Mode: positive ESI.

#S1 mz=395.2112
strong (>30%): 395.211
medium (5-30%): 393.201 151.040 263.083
Best ion formula, uncertain: C21H31O7+. May be an in-source fragment. Elutes at 216 s.

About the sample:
Organism or sample type: Homo sapiens
Instrument: maXis
Preparation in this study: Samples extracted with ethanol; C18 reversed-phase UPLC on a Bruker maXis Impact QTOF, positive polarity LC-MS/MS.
Clinical group: healthy late preterm infant
Method: C18 RP-UPLC maXis Impact positive mode
Material: skin swab
